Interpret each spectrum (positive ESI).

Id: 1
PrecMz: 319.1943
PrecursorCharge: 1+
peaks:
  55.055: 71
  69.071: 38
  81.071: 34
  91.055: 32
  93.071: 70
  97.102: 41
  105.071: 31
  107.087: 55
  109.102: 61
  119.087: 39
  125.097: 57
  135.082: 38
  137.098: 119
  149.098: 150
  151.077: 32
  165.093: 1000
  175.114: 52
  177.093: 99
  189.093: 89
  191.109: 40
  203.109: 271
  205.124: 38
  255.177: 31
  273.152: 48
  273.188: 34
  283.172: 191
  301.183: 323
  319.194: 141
Losses from the precursor: H2O to 301.183, 2 H2O to 283.172. By mass alone: 125.097 C8H13O+, 109.102 C8H13+, 107.087 C8H11+, 93.071 C7H9+, 55.055 C4H7+. Formula: undetermined. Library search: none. Eluted at 6.2 min.

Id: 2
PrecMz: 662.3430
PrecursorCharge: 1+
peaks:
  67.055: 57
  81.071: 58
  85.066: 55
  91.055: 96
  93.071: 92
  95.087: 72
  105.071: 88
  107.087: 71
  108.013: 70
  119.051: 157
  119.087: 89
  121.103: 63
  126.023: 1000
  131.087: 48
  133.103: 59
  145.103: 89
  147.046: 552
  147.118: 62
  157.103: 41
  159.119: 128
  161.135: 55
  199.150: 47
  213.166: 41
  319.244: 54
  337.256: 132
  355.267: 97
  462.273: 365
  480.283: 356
Ion C35H52NO9S+, likely [M+H]+ of C35H51NO9S; structure open. Class: Steroids and steroid derivatives. Eluted at 6.2 min.
Assigned peaks: m/z 67.055 C5H7+; m/z 81.071 C6H9+; m/z 85.066 C5H9O+; m/z 91.055 C7H7+; m/z 93.071 C7H9+; m/z 95.087 C7H11+; m/z 107.087 C8H11+; m/z 108.013 C2H6NO2S+; m/z 119.087 C9H11+; m/z 121.103 C9H13+; m/z 126.023 C2H8NO3S+; m/z 131.087 C10H11+; m/z 133.103 C10H13+; m/z 147.118 C11H15+; m/z 199.150 C12H23S+; m/z 213.166 C13H25S+; m/z 462.273 C22H40NO9+

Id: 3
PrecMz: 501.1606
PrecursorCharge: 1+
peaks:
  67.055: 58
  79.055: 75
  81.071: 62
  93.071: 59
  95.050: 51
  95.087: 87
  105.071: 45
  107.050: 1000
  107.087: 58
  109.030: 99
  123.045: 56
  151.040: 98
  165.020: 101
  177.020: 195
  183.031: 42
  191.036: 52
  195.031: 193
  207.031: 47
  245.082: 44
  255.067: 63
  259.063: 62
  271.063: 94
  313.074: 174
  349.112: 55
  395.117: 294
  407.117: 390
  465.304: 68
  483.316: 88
Ion C29H25O8+, likely [M+H]+ of C29H24O8; structure open. Much of the strong signal is not assigned to this ion. Eluted at 6.2 min.

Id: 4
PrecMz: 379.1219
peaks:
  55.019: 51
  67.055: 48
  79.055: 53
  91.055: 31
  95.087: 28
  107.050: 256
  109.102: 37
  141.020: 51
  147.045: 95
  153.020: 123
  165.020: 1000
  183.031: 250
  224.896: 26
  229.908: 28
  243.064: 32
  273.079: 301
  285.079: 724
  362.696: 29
Tentative composition C22H19O6+. A better scan would help confirm this. Much of the strong signal is not assigned to this ion. Eluted at 6.2 min.

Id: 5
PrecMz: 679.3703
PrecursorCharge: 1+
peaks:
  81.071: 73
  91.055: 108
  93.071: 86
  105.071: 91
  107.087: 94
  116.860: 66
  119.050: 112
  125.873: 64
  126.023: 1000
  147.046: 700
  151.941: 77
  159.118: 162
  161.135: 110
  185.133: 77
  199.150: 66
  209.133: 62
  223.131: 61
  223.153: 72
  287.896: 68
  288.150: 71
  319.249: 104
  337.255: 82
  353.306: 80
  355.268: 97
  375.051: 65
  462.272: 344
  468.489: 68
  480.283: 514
By mass alone: 107.087 C8H11+, 105.071 C8H9+, 93.071 C7H9+, 91.055 C7H7+, 81.071 C6H9+. Formula: undetermined. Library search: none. Eluted at 6.2 min.

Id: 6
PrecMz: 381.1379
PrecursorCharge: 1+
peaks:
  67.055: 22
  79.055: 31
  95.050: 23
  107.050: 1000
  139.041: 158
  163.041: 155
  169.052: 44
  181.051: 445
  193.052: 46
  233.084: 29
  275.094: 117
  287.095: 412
By mass alone: 107.050 C7H7O+. Candidate ion formulas, none certain: C22H22ClN2O2+ (93% of fragment height). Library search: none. Eluted at 6.2 min.

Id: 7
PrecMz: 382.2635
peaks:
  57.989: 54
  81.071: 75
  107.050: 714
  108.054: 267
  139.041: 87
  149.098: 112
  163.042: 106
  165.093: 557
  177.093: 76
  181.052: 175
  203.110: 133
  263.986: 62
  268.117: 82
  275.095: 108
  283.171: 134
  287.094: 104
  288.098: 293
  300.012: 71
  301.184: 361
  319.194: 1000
By mass alone: 107.050 C7H7O+, 81.071 C6H9+. Formula: undetermined. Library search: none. Eluted at 6.2 min.

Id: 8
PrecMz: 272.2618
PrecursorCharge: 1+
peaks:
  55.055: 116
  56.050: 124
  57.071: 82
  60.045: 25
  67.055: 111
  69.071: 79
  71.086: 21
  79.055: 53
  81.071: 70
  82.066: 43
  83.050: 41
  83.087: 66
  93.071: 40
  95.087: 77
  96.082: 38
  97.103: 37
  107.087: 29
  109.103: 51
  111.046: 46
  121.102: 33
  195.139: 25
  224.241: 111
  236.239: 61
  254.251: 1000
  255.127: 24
Losses from the precursor: H2O to 254.251. By mass alone: 83.087 C6H11+, 69.071 C5H9+, 67.055 C5H7+, 57.071 C4H9+, 56.050 C3H6N+, 55.055 C4H7+. Formula: undetermined. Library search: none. Eluted at 6.2 min.

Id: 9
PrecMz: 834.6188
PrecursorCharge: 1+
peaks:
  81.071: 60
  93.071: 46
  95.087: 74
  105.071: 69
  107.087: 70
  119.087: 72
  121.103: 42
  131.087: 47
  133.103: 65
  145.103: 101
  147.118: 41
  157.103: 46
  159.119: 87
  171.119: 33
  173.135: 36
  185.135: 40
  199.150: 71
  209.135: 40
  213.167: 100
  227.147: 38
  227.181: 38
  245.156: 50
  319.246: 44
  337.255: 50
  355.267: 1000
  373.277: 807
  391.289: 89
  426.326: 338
[2M+NH4]+ of C24H40O5; best candidate, uncertain: cholic acid, CC(CCC(=O)O)C1CCC2C3C(O)CC4CC(O)CCC4(C)C3CC(O)C12C. This ion alone may not settle the call. Eluted at 6.3 min.
Assigned peaks: m/z 81.071 C6H9+; m/z 93.071 C7H9+; m/z 95.087 C7H11+; m/z 105.071 C8H9+; m/z 107.087 C8H11+; m/z 119.087 C9H11+; m/z 121.103 C9H13+; m/z 131.087 C10H11+; m/z 133.103 C10H13+; m/z 145.103 C11H13+; m/z 147.118 C11H15+; m/z 157.103 C12H13+; m/z 245.156 C16H21O2+; m/z 319.246 C17H35O5+; m/z 337.255 C24H33O+; m/z 355.267 C24H35O2+

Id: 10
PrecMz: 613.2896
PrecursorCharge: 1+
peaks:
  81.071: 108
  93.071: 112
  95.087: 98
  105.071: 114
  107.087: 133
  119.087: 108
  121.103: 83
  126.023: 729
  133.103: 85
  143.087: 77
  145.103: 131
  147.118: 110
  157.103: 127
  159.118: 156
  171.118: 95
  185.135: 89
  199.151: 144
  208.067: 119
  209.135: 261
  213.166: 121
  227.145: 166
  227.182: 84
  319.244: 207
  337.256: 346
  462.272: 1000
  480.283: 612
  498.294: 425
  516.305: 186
Tentatively 3-Sulfocholyltaurine, CC(CCC(=O)NCCS(=O)(=O)O)C1CCC2C3C(O)CC4CC(OS(=O)(=O)O)CCC4(C)C3CC(O)C12C or a related isomer (C26H45NO10S2, [M+NH4]+). Class: Steroids and steroid derivatives. Eluted at 6.3 min.
Structure candidates for C26H45NO10S2 [M+NH4]+, most likely first: 26% 3-Sulfocholyltaurine, CC(CCC(=O)NCCS(=O)(=O)O)C1CCC2C3C(O)CC4CC(OS(=O)(=O)O)CCC4(C)C3CC(O)C12C; 16% CC(CCC(=O)NCCS(=O)(=O)O)C1CCC2C3C(OS(=O)(=O)O)CC4CC(O)CCC4(C)C3CC(O)C12C; 58% something else
Assigned peaks: m/z 81.071 C6H9+; m/z 93.071 C7H9+; m/z 95.087 C7H11+; m/z 105.071 C8H9+; m/z 107.087 C8H11+; m/z 119.087 C9H11+; m/z 126.023 C2H8NO3S+; m/z 145.103 C11H13+; m/z 147.118 C11H15+; m/z 171.118 C13H15+; m/z 185.135 C11H21S+; m/z 199.151 C12H23S+; m/z 209.135 C13H21S+; m/z 213.166 C13H25S+; m/z 227.182 C14H27S+; m/z 498.294 C23H48NO6S2+

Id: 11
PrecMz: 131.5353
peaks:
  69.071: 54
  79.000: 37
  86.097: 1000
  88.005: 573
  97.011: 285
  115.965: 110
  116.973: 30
Formula: undetermined. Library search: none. Eluted at 6.3 min.

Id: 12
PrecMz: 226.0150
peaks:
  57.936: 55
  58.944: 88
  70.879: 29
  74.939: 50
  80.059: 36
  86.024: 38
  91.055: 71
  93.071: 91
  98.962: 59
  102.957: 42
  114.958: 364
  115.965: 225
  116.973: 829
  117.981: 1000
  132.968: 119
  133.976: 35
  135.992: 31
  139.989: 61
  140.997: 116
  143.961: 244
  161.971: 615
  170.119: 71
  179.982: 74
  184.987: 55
Reads as inorganic or metal-containing ion. Eluted at 6.3 min.

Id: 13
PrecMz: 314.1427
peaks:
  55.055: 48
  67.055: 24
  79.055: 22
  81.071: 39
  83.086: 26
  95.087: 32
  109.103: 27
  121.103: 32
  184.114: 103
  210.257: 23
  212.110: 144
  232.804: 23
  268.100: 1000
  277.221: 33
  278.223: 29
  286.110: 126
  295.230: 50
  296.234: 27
Losses from the precursor: C2H4 to 286.110, C2H6O to 268.100. Candidate ion formulas, none certain: C15H24NO4S+ (74% of fragment height). Top candidate: [M+H]+ of C15H23NO4S. Under C15H24NO4S+: main product ions: 286.110 C13H20NO4S+, 268.100 C13H18NO3S+, 212.110 C11H18NOS+, 184.114 C10H18NS+, 55.055 C4H7+. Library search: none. Eluted at 6.3 min.

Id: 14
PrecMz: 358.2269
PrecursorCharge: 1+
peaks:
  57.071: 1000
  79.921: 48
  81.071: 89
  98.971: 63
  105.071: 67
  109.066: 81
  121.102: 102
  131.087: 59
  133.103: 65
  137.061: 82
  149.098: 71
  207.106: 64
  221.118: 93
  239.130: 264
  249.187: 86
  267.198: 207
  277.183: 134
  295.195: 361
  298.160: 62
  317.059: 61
By mass alone: 131.087 C10H11+, 121.102 C9H13+, 109.066 C7H9O+, 81.071 C6H9+, 57.071 C4H9+. Formula: undetermined. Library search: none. Eluted at 6.3 min.

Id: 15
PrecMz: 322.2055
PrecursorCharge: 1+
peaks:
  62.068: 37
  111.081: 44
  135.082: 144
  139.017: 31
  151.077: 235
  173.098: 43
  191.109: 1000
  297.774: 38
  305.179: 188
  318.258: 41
Losses from the precursor: NH3 to 305.179. Candidate ion formulas, none certain: C15H32NO4S+ (72% of fragment height). Under C15H32NO4S+: fragments: 305.179 C15H29O4S+, 191.109 C9H19O2S+, 173.098 C9H17OS+, 151.077 C9H11O2+, 111.081 C7H11O+. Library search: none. Eluted at 6.3 min.

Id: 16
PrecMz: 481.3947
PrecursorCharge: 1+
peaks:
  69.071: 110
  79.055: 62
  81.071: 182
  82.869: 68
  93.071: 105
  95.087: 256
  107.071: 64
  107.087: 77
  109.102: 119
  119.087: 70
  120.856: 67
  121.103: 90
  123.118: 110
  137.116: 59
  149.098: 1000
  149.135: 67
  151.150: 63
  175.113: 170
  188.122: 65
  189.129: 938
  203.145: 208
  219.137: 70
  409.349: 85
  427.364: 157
Losses from the precursor: 3 H2O to 427.364. By mass alone: 151.150 C11H19+, 121.103 C9H13+, 109.102 C8H13+, 107.087 C8H11+, 107.071 C4H11O3+, 95.087 C7H11+, 93.071 C7H9+, 81.071 C6H9+, 79.055 C6H7+, 69.071 C5H9+. Formula: undetermined. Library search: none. Eluted at 6.3 min.

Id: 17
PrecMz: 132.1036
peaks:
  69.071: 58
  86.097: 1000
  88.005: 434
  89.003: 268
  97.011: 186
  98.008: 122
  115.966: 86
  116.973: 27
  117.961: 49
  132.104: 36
Losses from the precursor: CH2O2 to 86.097. By mass alone: 86.097 C5H12N+, 69.071 C5H9+. Possible markers: 86.097 (leucine or isoleucine immonium). Formula: undetermined. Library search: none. Eluted at 6.4 min.

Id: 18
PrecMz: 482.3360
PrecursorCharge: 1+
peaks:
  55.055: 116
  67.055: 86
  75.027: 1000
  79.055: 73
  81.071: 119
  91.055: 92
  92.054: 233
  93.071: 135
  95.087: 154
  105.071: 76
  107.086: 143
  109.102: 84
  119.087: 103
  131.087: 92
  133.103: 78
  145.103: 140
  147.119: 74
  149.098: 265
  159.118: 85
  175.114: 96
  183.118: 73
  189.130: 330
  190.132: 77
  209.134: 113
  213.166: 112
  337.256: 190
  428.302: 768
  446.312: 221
Losses from the precursor: 2 H2O to 446.312, 3 H2O to 428.302. By mass alone: 159.118 C12H15+, 133.103 C10H13+, 109.102 C8H13+, 107.086 C8H11+, 105.071 C8H9+, 95.087 C7H11+, 93.071 C7H9+, 91.055 C7H7+, 81.071 C6H9+, 79.055 C6H7+, 67.055 C5H7+, 55.055 C4H7+. Formula: undetermined. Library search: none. Eluted at 6.4 min.

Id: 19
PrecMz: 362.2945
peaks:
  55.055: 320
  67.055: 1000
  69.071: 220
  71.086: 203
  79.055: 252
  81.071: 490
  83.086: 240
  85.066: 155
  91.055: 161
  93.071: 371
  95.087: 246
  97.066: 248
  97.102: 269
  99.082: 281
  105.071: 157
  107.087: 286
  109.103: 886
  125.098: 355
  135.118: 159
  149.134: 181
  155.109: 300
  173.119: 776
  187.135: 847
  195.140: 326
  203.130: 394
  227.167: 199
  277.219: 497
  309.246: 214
By mass alone: 135.118 C10H15+, 109.103 C8H13+, 107.087 C8H11+, 99.082 C6H11O+, 97.102 C7H13+, 97.066 C6H9O+, 95.087 C7H11+, 93.071 C7H9+, 91.055 C7H7+, 85.066 C5H9O+, 83.086 C6H11+, 81.071 C6H9+, 79.055 C6H7+, 71.086 C5H11+, 69.071 C5H9+, 67.055 C5H7+, 55.055 C4H7+. Possible markers: 91.055 (benzyl or tropylium). Formula: undetermined. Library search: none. Eluted at 6.4 min.

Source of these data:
Organism or sample type: Mus musculus
MS platform: Q Exactive
Data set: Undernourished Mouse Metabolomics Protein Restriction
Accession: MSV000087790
